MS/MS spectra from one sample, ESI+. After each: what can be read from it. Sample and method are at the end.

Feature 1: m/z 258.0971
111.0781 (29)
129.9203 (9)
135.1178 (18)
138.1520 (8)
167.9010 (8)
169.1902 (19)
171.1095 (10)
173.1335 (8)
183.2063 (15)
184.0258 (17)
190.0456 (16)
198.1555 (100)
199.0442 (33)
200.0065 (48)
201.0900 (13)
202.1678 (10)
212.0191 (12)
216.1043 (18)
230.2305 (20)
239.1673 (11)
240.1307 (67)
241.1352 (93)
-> No confident formula. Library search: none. Retention 25.3 min.

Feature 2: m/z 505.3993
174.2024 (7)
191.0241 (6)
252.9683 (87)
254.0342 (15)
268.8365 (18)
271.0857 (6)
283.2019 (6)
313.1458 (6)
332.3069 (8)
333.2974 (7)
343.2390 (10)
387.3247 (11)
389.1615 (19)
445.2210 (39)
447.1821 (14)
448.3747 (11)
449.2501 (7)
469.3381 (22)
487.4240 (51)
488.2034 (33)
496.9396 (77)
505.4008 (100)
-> Tentative composition C30H53N2O4+. This scan alone may not settle the call. Much of the strong signal is not assigned to this ion. Retention 25.0 min.

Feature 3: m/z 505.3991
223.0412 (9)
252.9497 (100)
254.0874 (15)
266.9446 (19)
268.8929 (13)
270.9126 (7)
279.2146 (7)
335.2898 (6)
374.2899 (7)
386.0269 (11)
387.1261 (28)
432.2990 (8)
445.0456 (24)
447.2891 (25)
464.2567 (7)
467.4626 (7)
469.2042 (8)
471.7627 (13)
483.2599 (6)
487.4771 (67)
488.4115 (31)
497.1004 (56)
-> Tentative composition C30H53N2O4+. This scan alone may not settle the call. Much of the strong signal is not assigned to this ion. Retention 25.3 min.

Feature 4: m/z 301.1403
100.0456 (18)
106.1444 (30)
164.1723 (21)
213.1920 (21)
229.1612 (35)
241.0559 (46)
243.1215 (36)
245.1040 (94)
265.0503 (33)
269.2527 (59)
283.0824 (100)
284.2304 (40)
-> Tentative composition C16H22NaO4+. This scan alone may not settle the call. Retention 25.2 min.

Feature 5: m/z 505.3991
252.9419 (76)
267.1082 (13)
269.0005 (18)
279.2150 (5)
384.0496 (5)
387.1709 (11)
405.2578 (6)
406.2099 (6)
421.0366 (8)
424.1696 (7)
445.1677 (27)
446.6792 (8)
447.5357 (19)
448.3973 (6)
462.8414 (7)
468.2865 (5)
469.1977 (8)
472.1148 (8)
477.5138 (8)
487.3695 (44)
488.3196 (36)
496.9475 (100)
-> Tentative composition C30H53N2O4+. This scan alone may not settle the call. Much of the strong signal is not assigned to this ion. Retention 25.2 min.

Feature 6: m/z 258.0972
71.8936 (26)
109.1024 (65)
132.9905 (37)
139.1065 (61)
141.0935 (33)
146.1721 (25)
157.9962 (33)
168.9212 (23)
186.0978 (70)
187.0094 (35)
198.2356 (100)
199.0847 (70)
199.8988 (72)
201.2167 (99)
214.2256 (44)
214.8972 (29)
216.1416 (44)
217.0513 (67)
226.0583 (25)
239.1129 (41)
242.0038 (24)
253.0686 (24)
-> No confident formula. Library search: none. Retention 25.0 min.

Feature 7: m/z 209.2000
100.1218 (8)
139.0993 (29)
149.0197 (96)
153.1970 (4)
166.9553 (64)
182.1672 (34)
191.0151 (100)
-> Tentative composition C13H25N2+. This scan alone may not settle the call. Much of the strong signal is not assigned to this ion. Retention 25.2 min.

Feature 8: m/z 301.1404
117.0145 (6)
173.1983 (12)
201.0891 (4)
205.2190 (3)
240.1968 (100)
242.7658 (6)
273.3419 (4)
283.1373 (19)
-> The ion is C16H22NaO4+. This ion alone may not settle the call. Retention 24.9 min.

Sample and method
Acquired on: LTQ Velos ETD
Method: LC-MS/MS lipidomics, positive mode
Run type: blank
Data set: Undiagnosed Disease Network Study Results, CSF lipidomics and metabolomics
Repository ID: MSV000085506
